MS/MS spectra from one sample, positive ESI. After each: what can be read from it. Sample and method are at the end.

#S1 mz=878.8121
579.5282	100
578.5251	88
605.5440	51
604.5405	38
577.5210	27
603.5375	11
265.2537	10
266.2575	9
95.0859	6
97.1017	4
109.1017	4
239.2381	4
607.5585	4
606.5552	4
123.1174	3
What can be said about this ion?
Ion formula probably C55H106NO6+. What was isolated is the M+2 isotope of that ion. RT 28.2 min.

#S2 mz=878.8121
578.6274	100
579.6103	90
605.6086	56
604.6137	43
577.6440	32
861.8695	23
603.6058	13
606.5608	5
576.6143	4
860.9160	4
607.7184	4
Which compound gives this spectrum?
Ion formula probably C55H106NO6+. What was isolated is the M+2 isotope of that ion. RT 28.2 min.

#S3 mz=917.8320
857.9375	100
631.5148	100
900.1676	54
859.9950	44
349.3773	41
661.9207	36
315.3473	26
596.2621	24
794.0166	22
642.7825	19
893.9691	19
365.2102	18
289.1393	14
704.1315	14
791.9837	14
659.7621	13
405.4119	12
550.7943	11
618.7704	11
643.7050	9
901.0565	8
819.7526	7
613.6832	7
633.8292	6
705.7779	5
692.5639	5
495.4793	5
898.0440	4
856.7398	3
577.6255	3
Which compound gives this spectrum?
Ion formula probably C57H109N2O6+. Another ion of the same compound would help confirm this. RT 28.2 min.

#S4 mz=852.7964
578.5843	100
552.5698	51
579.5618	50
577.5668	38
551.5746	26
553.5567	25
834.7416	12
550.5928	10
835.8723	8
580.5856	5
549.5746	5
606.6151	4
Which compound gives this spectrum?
Ion formula probably C53H104NO6+. What was isolated is the M+2 isotope of that ion. RT 28.2 min.

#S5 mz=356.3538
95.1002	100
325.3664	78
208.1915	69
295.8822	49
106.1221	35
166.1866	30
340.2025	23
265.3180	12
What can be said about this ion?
Ion formula probably C22H46NO2+. RT 28.3 min.

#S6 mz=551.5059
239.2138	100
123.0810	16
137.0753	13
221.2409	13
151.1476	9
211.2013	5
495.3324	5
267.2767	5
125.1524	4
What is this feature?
The ion is C35H67O4+. This scan alone may not settle the call. Much of the strong signal is not assigned to this ion. RT 28.3 min.

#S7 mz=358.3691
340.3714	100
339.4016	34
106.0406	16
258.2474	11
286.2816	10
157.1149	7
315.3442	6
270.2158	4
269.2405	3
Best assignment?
Ion formula probably C22H48NO2+. Much of the strong signal is not assigned to this ion. RT 28.3 min.

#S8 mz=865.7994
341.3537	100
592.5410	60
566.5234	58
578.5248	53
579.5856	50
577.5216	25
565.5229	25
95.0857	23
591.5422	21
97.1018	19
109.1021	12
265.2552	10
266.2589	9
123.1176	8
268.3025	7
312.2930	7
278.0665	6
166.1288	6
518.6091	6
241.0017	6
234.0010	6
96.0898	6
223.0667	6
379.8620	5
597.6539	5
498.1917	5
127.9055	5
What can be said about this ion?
Ion formula probably C53H105N2O6+. This scan alone may not settle the call. RT 28.3 min.
Peak assignments: 95.0857 = C7H11+ | 97.1018 = C7H13+ | 109.1021 = C8H13+ | 123.1176 = C9H15+ | 341.3537 = C21H45N2O+ | 565.5229 = C36H69O4+ | 577.5216 = C37H69O4+ | 579.5856 = C37H75N2O2+

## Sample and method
Organism: Homo sapiens
Instrument: LTQ Orbitrap Velos
Run details: material: cells; strain: HEK293T; time: 48 h; treatment: viral protein S plasmid
Study: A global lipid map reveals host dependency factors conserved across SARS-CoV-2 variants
